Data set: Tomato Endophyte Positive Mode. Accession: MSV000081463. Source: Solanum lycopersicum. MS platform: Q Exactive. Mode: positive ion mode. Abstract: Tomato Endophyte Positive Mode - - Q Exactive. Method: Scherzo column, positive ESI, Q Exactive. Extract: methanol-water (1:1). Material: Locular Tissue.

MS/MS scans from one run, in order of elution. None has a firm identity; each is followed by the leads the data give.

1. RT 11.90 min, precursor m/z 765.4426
strong (>30%): 765.4387 [C39H66NaO13+ precursor]
medium (5-30%): 95.0856 [C7H11+] 97.1013 [C7H13+] 107.0857 [C8H11+] 125.0961 [C8H13O+] 211.0947 [C9H16NaO4+] 227.1281 [C12H19O4+] 351.2154 [C18H32NaO5+] 577.3381
weak (<5%): 83.0857 [C6H11+]
What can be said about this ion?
C39H66NaO13+; most likely C39H66O13 as [M+Na]+. No structure assigned. This scan alone may not settle the call. Estimated probability 0.73.

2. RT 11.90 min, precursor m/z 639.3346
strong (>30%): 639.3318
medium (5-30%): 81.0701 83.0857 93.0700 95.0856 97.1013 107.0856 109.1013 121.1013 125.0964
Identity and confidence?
Small ions: 125.0964 C8H13O+, 121.1013 C9H13+, 109.1013 C8H13+, 107.0856 C8H11+, 97.1013 C7H13+, 95.0856 C7H11+, 93.0700 C7H9+, 83.0857 C6H11+, 81.0701 C6H9+. Ranked ion formulas (unconfirmed): C31H52NaO12+, score 0.11. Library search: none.

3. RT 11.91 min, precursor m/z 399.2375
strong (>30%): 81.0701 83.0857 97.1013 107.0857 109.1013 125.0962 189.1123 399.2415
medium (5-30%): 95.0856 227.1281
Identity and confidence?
Ranked ion formulas (unconfirmed): C21H35O7+, score 0.85. Under C21H35O7+: assigned ions: 227.1281 C12H19O4+, 189.1123 C9H17O4+, 125.0962 C8H13O+, 109.1013 C8H13+, 107.0857 C8H11+, 97.1013 C7H13+, 95.0856 C7H11+, 83.0857 C6H11+, 81.0701 C6H9+. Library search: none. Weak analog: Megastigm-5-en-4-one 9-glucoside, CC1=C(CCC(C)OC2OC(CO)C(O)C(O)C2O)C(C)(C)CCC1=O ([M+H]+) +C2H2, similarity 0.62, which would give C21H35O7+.

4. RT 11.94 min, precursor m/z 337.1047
strong (>30%): 337.1047 [C18H18NaO5+ precursor]
medium (5-30%): 81.0701 [C6H9+] 93.0700 [C7H9+] 95.0856 [C7H11+] 109.1013 [C8H13+]
weak (<5%): 79.0545 [C6H7+] 83.0857 [C6H11+] 107.0856 [C8H11+] 121.1014 [C9H13+] 133.1013 [C10H13+]
What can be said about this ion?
C18H18NaO5+; most likely C18H18O5 as [M+Na]+. No structure assigned. Estimated probability 0.78.

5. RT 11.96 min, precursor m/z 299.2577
strong (>30%): 71.0859 [C5H11+] 81.0701 [C6H9+] 83.0857 [C6H11+] 95.0857 [C7H11+] 97.1013 [C7H13+] 107.0856 [C8H11+] 109.1013 [C8H13+] 119.0858 [C9H11+] 133.1013 [C10H13+] 179.0341
What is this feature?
C18H35O3+; most likely C18H34O3 as [M+H]+. No structure assigned. Estimated probability 0.81.

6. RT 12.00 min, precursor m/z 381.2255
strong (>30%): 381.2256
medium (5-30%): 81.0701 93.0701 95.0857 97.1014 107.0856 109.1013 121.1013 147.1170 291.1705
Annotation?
Small ions: 147.1170 C11H15+, 121.1013 C9H13+, 109.1013 C8H13+, 107.0856 C8H11+, 97.1014 C7H13+, 95.0857 C7H11+, 93.0701 C7H9+, 81.0701 C6H9+. No confident formula. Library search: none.

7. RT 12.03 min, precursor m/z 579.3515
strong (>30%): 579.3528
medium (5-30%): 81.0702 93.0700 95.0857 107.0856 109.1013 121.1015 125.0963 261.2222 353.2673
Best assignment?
Small ions: 125.0963 C8H13O+, 121.1015 C9H13+, 109.1013 C8H13+, 107.0856 C8H11+, 95.0857 C7H11+, 93.0700 C7H9+, 81.0702 C6H9+. Ranked ion formulas (unconfirmed): C30H52NaO9+, score 0.20. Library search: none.

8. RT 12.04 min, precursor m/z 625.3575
strong (>30%): 625.3567 [C31H54NaO11+ precursor]
medium (5-30%): 81.0701 [C6H9+] 83.0857 [C6H11+] 95.0857 [C7H11+] 97.1013 [C7H13+] 107.0856 [C8H11+] 125.0963 [C8H13O+] 239.1257 [C11H20NaO4+] 409.2200 [C20H34NaO7+] 437.2517 [C22H38NaO7+]
Identity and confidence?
C31H54NaO11+; most likely C31H54O11 as [M+Na]+. No structure assigned. Another ion of the same compound would help confirm this. Estimated probability 0.74.

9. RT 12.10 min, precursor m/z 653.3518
strong (>30%): 653.3505 [C32H54NaO12+ precursor]
medium (5-30%): 97.1013 [C7H13+] 105.0700 [C8H9+] 107.0856 [C8H11+] 125.0963 [C8H13O+] 211.0945 [C9H16NaO4+] 227.1280 [C12H19O4+] 239.1257 [C11H20NaO4+] 437.2153 [C21H34NaO8+] 465.2456 [C23H38NaO8+]
What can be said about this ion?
C32H54NaO12+; most likely C32H54O12 as [M+Na]+. No structure assigned. Estimated probability 0.77.

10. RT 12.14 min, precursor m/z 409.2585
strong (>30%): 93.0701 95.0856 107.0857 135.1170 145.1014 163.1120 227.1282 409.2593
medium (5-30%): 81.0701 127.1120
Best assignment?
Ranked ion formulas (unconfirmed): C23H37O6+, score 0.86. Under C23H37O6+: fragment formulas: 227.1282 C12H19O4+, 163.1120 C11H15O+, 145.1014 C11H13+, 135.1170 C10H15+, 127.1120 C8H15O+, 107.0857 C8H11+, 95.0856 C7H11+, 93.0701 C7H9+, 81.0701 C6H9+. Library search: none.

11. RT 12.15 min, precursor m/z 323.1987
strong (>30%): 137.0000 [C3H6O4P+]
medium (5-30%): 109.0050 [C2H6O3P+] 155.0106 [C3H8O5P+] 211.0733 [C7H16O5P+] 267.1357 [C11H24O5P+]
weak (<5%): 81.0701 93.0699 95.0857 193.0628 323.1954 [C15H32O5P+ precursor]
Annotation?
Likely butyl 3-dibutoxyphosphorylpropanoate, CCCCOC(=O)CCP(=O)(OCCCC)OCCCC (C15H31O5P, [M+H]+). Likely class: Organic phosphonic acids and derivatives. Estimated probability 0.72.
Chance of each structure for C15H31O5P [M+H]+: 72% butyl 3-dibutoxyphosphorylpropanoate, CCCCOC(=O)CCP(=O)(OCCCC)OCCCC; 28% not listed

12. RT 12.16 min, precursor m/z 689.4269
strong (>30%): 81.0700 [C6H9+] 93.0700 [C7H9+] 95.0856 [C7H11+] 97.1014 [C7H13+] 105.0701 [C8H9+] 107.0856 [C8H11+] 109.1014 [C8H13+] 125.0963 [C8H13O+] 483.3097 [C30H43O5+] 689.4299 [C39H61O10+ precursor]
Identity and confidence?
Best ion formula, uncertain: C39H61O10+. Estimated probability 0.52.

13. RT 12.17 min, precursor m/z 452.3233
strong (>30%): 89.0598 [C4H9O2+] 145.1225 [C8H17O2+] 155.0704 [C8H11O3+] 163.1331 [C8H19O3+] 317.1962
medium (5-30%): 107.0704 [C4H11O3+] 111.0441 [C6H7O2+] 217.1076 [C10H17O5+] 255.1589 452.3217 [C22H46NO8+ precursor]
Identity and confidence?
Likely Bis[2-(2-butoxyethoxy)ethyl] hexandioate, CCCCOCCOCCOC(=O)CCCCC(=O)OCCOCCOCCCC (C22H42O8, [M+NH4]+). Estimated probability 0.75.
Chance of each structure for C22H42O8 [M+NH4]+: 75% Bis[2-(2-butoxyethoxy)ethyl] hexandioate, CCCCOCCOCCOC(=O)CCCCC(=O)OCCOCCOCCCC; 25% not listed

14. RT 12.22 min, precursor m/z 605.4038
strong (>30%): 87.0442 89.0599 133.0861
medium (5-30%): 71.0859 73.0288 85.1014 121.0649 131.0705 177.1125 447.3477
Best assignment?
Small ions: 133.0861 C6H13O3+, 131.0705 C6H11O3+, 121.0649 C8H9O+, 89.0599 C4H9O2+, 87.0442 C4H7O2+, 85.1014 C6H13+, 73.0288 C3H5O2+, 71.0859 C5H11+. Commonly read as 133.0861 (polyethylene glycol unit), 89.0599 (polyethylene glycol unit), though other structures fit. Ranked ion formulas (unconfirmed): C35H57O8+, score 0.35. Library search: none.

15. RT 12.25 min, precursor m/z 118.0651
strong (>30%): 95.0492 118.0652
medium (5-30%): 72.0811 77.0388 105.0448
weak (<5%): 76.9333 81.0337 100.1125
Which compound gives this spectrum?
Best ion formula, uncertain: C8H8N+.

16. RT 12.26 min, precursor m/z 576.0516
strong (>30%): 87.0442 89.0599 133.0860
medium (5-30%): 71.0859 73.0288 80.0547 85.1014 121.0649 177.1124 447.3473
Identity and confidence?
Small ions: 133.0860 C6H13O3+, 121.0649 C8H9O+, 89.0599 C4H9O2+, 87.0442 C4H7O2+, 85.1014 C6H13+, 73.0288 C3H5O2+, 71.0859 C5H11+. Commonly read as 133.0860 (polyethylene glycol unit), 89.0599 (polyethylene glycol unit), though other structures fit. Ranked ion formulas (unconfirmed): C17H24NO17P2+, score 0.13. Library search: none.

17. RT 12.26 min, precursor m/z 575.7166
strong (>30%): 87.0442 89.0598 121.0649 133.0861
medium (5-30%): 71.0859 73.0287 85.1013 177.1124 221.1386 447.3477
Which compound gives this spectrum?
Small ions: 133.0861 C6H13O3+, 121.0649 C8H9O+, 89.0598 C4H9O2+, 87.0442 C4H7O2+, 85.1013 C6H13+, 73.0287 C3H5O2+, 71.0859 C5H11+. Commonly read as 133.0861 (polyethylene glycol unit), 89.0598 (polyethylene glycol unit), though other structures fit. No confident formula. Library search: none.

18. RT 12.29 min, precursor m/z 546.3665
strong (>30%): 71.0859 [C5H11+] 87.0442 [C4H7O2+] 89.0599 [C4H9O2+] 133.0861 [C6H13O3+]
medium (5-30%): 73.0287 [C3H5O2+] 85.1013 [C6H13+] 102.0676 121.0649 [C8H9O+] 165.0914 [C10H13O2+] 177.1124 [C8H17O4+]
What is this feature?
C28H52NO9+; most likely C28H48O9 as [M+NH4]+. No structure assigned. Estimated probability 0.73.

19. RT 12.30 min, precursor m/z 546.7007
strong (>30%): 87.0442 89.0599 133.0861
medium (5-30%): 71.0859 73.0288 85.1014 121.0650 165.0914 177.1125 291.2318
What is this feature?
Small ions: 133.0861 C6H13O3+, 121.0650 C8H9O+, 89.0599 C4H9O2+, 87.0442 C4H7O2+, 85.1014 C6H13+, 73.0288 C3H5O2+, 71.0859 C5H11+. Commonly read as 133.0861 (polyethylene glycol unit), 89.0599 (polyethylene glycol unit), though other structures fit. No confident formula. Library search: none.

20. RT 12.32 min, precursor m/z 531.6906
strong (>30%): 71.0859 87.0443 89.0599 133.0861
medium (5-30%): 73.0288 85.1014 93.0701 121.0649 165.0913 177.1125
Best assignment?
Small ions: 133.0861 C6H13O3+, 121.0649 C8H9O+, 93.0701 C7H9+, 89.0599 C4H9O2+, 87.0443 C4H7O2+, 85.1014 C6H13+, 73.0288 C3H5O2+, 71.0859 C5H11+. Commonly read as 133.0861 (polyethylene glycol unit), 89.0599 (polyethylene glycol unit), though other structures fit. No confident formula. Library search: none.

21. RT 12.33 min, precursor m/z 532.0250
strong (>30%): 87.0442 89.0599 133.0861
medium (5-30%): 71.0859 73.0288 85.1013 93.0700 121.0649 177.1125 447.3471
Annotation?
Small ions: 133.0861 C6H13O3+, 121.0649 C8H9O+, 93.0700 C7H9+, 89.0599 C4H9O2+, 87.0442 C4H7O2+, 85.1013 C6H13+, 73.0288 C3H5O2+, 71.0859 C5H11+. Commonly read as 133.0861 (polyethylene glycol unit), 89.0599 (polyethylene glycol unit), though other structures fit. No confident formula. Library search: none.

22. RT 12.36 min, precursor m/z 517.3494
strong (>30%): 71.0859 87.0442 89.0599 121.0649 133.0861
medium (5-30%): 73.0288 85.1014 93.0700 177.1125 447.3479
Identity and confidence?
Small ions: 133.0861 C6H13O3+, 121.0649 C8H9O+, 93.0700 C7H9+, 89.0599 C4H9O2+, 87.0442 C4H7O2+, 85.1014 C6H13+, 73.0288 C3H5O2+, 71.0859 C5H11+. Commonly read as 133.0861 (polyethylene glycol unit), 89.0599 (polyethylene glycol unit), though other structures fit. Ranked ion formulas (unconfirmed): C26H49N2O8+, score 0.21. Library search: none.

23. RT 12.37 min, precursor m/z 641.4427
strong (>30%): 81.0701 [C6H9+] 95.0856 [C7H11+] 105.0701 [C8H9+] 107.0857 [C8H11+] 109.1014 [C8H13+] 137.1327 [C10H17+] 155.1433 [C10H19O+] 435.3267 [C30H43O2+] 605.4214 [C39H57O5+] 623.4327 [C39H59O6+]
What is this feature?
Best ion formula, uncertain: C39H61O7+. Another ion of the same compound would help confirm this. Estimated probability 0.87.

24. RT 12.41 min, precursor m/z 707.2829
strong (>30%): 365.1365 [C20H22NaO5+]
weak (<5%): 89.0597 125.0958 227.1278
What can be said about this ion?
Best ion formula, uncertain: C40H44NaO10+. Estimated probability 0.90.

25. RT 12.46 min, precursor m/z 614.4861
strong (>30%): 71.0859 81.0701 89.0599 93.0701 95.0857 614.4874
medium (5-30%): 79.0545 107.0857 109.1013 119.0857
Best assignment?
Best ion formula, uncertain: C39H65O5+.

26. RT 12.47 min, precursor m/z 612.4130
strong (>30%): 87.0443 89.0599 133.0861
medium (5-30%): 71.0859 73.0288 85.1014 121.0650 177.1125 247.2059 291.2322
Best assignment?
Small ions: 133.0861 C6H13O3+, 121.0650 C8H9O+, 89.0599 C4H9O2+, 87.0443 C4H7O2+, 85.1014 C6H13+, 73.0288 C3H5O2+, 71.0859 C5H11+. Commonly read as 133.0861 (polyethylene glycol unit), 89.0599 (polyethylene glycol unit), though other structures fit. Ranked ion formulas (unconfirmed): C33H58NO9+, score 0.20. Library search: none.

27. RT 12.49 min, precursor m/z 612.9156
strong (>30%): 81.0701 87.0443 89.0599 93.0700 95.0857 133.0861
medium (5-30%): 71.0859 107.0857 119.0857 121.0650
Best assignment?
Small ions: 133.0861 C6H13O3+, 121.0650 C8H9O+, 119.0857 C9H11+, 107.0857 C8H11+, 95.0857 C7H11+, 93.0700 C7H9+, 89.0599 C4H9O2+, 87.0443 C4H7O2+, 81.0701 C6H9+, 71.0859 C5H11+. Commonly read as 133.0861 (polyethylene glycol unit), 89.0599 (polyethylene glycol unit), though other structures fit. No confident formula. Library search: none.

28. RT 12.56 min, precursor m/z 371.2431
strong (>30%): 83.0858 [C6H11+] 97.1013 [C7H13+] 125.0963 [C8H13O+] 127.1118 [C8H15O+] 189.1124 [C9H17O4+] 371.2432 [C20H35O6+ precursor]
medium (5-30%): 81.0701 [C6H9+] 107.0856 [C8H11+] 109.1013 [C8H13+] 227.1282 [C12H19O4+]
What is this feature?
C20H35O6+; most likely C20H34O6 as [M+H]+. No structure assigned. Estimated probability 0.81.

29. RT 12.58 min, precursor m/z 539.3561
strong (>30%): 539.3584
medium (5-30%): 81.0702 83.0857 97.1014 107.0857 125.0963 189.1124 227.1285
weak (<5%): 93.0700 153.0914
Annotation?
Small ions: 125.0963 C8H13O+, 107.0857 C8H11+, 97.1014 C7H13+, 93.0700 C7H9+, 83.0857 C6H11+, 81.0702 C6H9+. Ranked ion formulas (unconfirmed): C30H51O8+, score 0.12. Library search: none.

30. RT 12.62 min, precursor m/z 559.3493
strong (>30%): 97.1013 [C7H13+] 125.0962 [C8H13O+] 189.1123 [C9H17O4+] 227.1281 [C12H19O4+] 371.2434 [C20H35O6+] 397.2227 [C21H33O7+] 415.2331 [C21H35O8+]
medium (5-30%): 83.0857 [C6H11+] 107.0856 [C8H11+] 541.3375 [C29H49O9+]
Which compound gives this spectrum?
Best ion formula, uncertain: C29H51O10+.

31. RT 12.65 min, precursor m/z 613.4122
strong (>30%): 79.0545 [C6H7+] 81.0701 [C6H9+] 93.0700 [C7H9+] 95.0856 [C7H11+] 107.0856 [C8H11+] 109.1013 [C8H13+] 119.0857 [C9H11+] 121.1013 [C9H13+] 133.1013 [C10H13+] 145.1014 [C11H13+]
What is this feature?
Best ion formula, uncertain: C37H57O7+. Another ion of the same compound would help confirm this. Estimated probability 0.56.

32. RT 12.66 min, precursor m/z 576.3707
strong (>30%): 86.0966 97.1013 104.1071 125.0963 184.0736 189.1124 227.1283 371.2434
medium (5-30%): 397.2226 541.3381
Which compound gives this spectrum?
Small ions: 125.0963 C8H13O+, 104.1071 C5H14NO+, 97.1013 C7H13+, 86.0966 C5H12N+. Commonly read as 104.1071 (choline), though other structures fit. No confident formula. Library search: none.

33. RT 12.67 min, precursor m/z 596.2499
strong (>30%): 105.0336 [C7H5O+] 149.0600 [C9H9O2+] 163.0756 [C10H11O2+]
medium (5-30%): 193.0861 [C11H13O3+]
weak (<5%): 81.0700 93.0700 95.0492 95.0856 107.0856 399.1442
Identity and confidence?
C32H38NO10+; most likely C32H34O10 as [M+NH4]+. No structure assigned. Estimated probability 0.88.

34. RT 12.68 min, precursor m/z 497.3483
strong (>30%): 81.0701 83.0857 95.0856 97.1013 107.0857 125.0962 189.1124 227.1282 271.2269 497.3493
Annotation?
Ranked ion formulas (unconfirmed): C28H49O7+, score 0.76. Top candidate: [M+H]+ of C28H48O7. Under C28H49O7+: assigned ions: 271.2269 C16H31O3+, 227.1282 C12H19O4+, 189.1124 C9H17O4+, 125.0962 C8H13O+, 107.0857 C8H11+, 97.1013 C7H13+, 95.0856 C7H11+, 83.0857 C6H11+, 81.0701 C6H9+. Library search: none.
